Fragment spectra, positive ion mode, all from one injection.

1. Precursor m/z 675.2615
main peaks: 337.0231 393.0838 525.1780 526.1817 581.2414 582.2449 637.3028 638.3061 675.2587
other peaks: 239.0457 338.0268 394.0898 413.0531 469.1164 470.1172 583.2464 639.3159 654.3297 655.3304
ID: Ion formula probably C33H50KO8P2+. Eluted at 160 s.
Possible structures for C33H50O8P2 [M+K]+ (probability): CC(C)(C)c1ccc(OP2(=O)OCC3(CO2)COP(=O)(Oc2ccc(C(C)(C)C)cc2C(C)(C)C)OC3)c(C(C)(C)C)c1 (0.35) | none of these (0.65)
Assigned peaks: 526.1817: C27H37KO4P2+• | 582.2449: C31H45KO4P2+• | 675.2587: C33H50KO8P2+ precursor

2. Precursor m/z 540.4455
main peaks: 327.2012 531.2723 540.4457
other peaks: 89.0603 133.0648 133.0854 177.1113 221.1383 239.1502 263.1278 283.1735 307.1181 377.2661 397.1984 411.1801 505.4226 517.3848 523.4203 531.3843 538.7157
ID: C28H62NO8+; most likely C28H58O8 as [M+NH4]+. No structure assigned. Eluted at 142 s.
Possible structures for C28H58O8 [M+NH4]+ (probability): CCCCCCCCCCCCCCOCCOCCOCCOCCOCCOCCOCCO (0.26) | CCCCCCCCCCCCC(C)OCCOCCOCCOCCOCCOCCOCCO (in silico) (0.06) | none of these (0.68)
Assigned peaks: 327.2012: C14H31O8+ | 523.4203: C28H59O8+ | 540.4457: C28H62NO8+ precursor

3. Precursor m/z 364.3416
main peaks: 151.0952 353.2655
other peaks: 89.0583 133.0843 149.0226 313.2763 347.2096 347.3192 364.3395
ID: Ion formula probably C20H46NO4+. This scan alone may not settle the call. Eluted at 167 s.

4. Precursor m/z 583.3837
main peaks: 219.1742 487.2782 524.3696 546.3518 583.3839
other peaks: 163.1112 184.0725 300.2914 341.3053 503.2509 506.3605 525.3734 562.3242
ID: Ion formula probably C33H51N4O5+. Eluted at 150 s.
Possible structures for C33H47N3O5 [M+NH4]+ (probability): CC(C)(C)c1cc(Cn2c(=O)[nH]c(=O)n(Cc3cc(C(C)(C)C)c(O)c(C(C)(C)C)c3)c2=O)cc(C(C)(C)C)c1O (0.46) | none of these (0.54)
Assigned peaks: 219.1742: C15H23O+ | 583.3839: C33H51N4O5+ precursor

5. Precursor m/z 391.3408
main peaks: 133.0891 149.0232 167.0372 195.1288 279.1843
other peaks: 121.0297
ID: Ion formula probably C22H47O5+. This scan alone may not settle the call. Much of the strong signal is not assigned to this ion. Eluted at 158 s.

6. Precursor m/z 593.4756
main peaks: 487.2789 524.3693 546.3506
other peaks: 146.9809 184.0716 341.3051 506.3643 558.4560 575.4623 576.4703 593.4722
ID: Ion formula probably C36H65O6+. This ion alone may not settle the call. Much of the strong signal is not assigned to this ion. Eluted at 139 s.

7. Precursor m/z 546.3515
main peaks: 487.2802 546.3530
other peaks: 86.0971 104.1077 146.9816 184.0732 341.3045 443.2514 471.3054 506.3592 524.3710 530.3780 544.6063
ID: Probably LPC 18:0 or its isomer PC O-18:0, C26H54NO7P, as [M+Na]+. Eluted at 149 s.
Assigned peaks: 104.1077: C5H14NO+ | 341.3045: C21H41O3+ | 487.2802: C23H45NaO7P+ | 546.3530: C26H54NNaO7P+ precursor

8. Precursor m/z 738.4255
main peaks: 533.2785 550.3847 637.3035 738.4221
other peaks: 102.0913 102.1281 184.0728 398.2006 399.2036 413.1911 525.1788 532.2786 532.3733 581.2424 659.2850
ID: Formula candidates: C35H64NO15+ 0.44. Small ions: 102.1281 C6H16N+. Eluted at 162 s.

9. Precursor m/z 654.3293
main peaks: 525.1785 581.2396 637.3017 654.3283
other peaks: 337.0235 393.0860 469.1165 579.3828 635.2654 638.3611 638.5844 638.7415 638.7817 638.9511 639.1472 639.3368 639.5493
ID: Tentatively CC(C)(C)c1ccc(OP2(=O)OCC3(CO2)COP(=O)(Oc2ccc(C(C)(C)C)cc2C(C)(C)C)OC3)c(C(C)(C)C)c1 (C33H50O8P2, [M+NH4]+). Eluted at 165 s.
Possible structures for C33H50O8P2 [M+NH4]+ (probability): CC(C)(C)c1ccc(OP2(=O)OCC3(CO2)COP(=O)(Oc2ccc(C(C)(C)C)cc2C(C)(C)C)OC3)c(C(C)(C)C)c1 (0.63) | none of these (0.37)
Assigned peaks: 393.0860: C15H23O8P2+ | 469.1165: C21H27O8P2+ | 525.1785: C25H35O8P2+ | 581.2396: C29H43O8P2+ | 637.3017: C33H51O8P2+ | 654.3283: C33H54NO8P2+ precursor

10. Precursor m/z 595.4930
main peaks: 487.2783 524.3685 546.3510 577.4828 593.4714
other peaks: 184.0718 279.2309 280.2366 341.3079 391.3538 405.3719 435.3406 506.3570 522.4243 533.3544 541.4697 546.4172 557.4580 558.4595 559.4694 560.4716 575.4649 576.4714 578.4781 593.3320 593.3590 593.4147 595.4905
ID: Ion formula probably C36H67O6+. Much of the strong signal is not assigned to this ion. Eluted at 139 s.

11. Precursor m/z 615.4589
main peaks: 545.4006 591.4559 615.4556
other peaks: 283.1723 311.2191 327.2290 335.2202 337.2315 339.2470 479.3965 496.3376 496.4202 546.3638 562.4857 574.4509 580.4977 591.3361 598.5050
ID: Ion formula probably C36H64NaO6+. This ion alone may not settle the call. Eluted at 147 s.

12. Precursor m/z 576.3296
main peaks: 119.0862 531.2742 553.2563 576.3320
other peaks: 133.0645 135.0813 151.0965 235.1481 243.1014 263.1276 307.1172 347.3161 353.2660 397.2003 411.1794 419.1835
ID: Precursor loses C2H7N to 531.2742. Small ions: 119.0862 C9H11+. Eluted at 167 s.

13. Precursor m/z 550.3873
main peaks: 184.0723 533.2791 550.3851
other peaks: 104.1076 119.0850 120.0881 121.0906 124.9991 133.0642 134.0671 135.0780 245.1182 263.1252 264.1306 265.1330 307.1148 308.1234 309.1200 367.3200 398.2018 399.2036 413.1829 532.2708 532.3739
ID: The ion is C28H57NO7P+. Eluted at 161 s.

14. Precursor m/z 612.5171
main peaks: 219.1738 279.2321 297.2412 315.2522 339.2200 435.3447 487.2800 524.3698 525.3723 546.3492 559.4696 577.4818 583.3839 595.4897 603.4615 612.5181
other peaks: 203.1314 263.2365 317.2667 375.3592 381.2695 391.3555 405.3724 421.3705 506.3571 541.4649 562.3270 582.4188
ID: Ion formula probably C36H70NO6+. Eluted at 150 s.
Assigned peaks: 219.1738: C15H23O+ | 263.2365: C18H31O+ | 279.2321: C18H31O2+ | 297.2412: C18H33O3+ | 315.2522: C18H35O4+ | 317.2667: C18H37O4+ | 391.3555: C26H47O2+ | 405.3724: C27H49O2+ | 559.4696: C36H63O4+ | 577.4818: C36H65O5+ | 595.4897: C36H67O6+ | 612.5181: C36H70NO6+ precursor

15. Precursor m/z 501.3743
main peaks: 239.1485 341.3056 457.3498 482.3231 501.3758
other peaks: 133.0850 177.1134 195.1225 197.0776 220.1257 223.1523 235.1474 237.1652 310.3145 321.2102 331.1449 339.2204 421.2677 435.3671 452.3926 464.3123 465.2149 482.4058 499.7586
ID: Tentatively 3,6,9,12,15,18-Hexaoxadotriacontan-1-ol, CCCCCCCCCCCCCCOCCOCCOCCOCCOCCOCCO or a related isomer (C26H54O7, [M+Na]+). This scan alone may not settle the call. Eluted at 149 s.
Possible structures for C26H54O7 [M+Na]+ (probability): 3,6,9,12,15,18-Hexaoxadotriacontan-1-ol, CCCCCCCCCCCCCCOCCOCCOCCOCCOCCOCCO (0.53) | none of these (0.47)
Assigned peaks: 239.1485: C10H23O6+ | 341.3056: C21H41O3+ | 435.3671: C24H51O6+ | 501.3758: C26H54NaO7+ precursor

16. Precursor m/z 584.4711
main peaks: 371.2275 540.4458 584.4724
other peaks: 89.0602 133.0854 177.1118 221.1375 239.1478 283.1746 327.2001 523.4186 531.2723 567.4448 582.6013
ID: C30H66NO9+; most likely C30H62O9 as [M+NH4]+. No structure assigned. Eluted at 142 s.
Possible structures for C30H62O9 [M+NH4]+ (probability): CCCCCCCCCCCCCCOCCOCCOCCOCCOCCOCCOCCOCCO (0.43) | CCCCCCCCCCCCC(C)OCCOCCOCCOCCOCCOCCOCCOCCO (in silico) (0.05) | none of these (0.52)
Assigned peaks: 89.0602: C4H9O2+ | 133.0854: C6H13O3+ | 177.1118: C8H17O4+ | 283.1746: C12H27O7+ | 327.2001: C14H31O8+ | 371.2275: C16H35O9+ | 523.4186: C28H59O8+ | 567.4448: C30H63O9+ | 584.4724: C30H66NO9+ precursor

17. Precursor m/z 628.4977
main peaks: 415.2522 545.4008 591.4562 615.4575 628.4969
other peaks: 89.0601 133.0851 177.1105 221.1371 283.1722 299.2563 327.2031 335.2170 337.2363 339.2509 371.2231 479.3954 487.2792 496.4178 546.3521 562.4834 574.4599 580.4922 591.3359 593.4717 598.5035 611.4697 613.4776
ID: Ion formula probably C32H70NO10+. Much of the strong signal is not assigned to this ion. Eluted at 148 s.

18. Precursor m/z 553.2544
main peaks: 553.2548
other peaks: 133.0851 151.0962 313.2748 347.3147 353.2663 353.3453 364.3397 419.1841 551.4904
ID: Ion formula probably C33H38NaO6+. This ion alone may not settle the call. Eluted at 167 s.

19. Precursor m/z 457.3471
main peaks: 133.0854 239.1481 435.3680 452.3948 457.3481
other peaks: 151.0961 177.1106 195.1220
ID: C24H50NaO6+; most likely C24H50O6 as [M+Na]+. No structure assigned. Eluted at 148 s.
Possible structures for C24H50O6 [M+Na]+ (probability): CCCCCCCCCCCCCCOCCOCCOCCOCCOCCO (0.50) | none of these (0.50)
Assigned peaks: 151.0961: C6H15O4+ | 239.1481: C10H23O6+ | 457.3481: C24H50NaO6+ precursor

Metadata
Source: Homo sapiens
Material: plasma
Project: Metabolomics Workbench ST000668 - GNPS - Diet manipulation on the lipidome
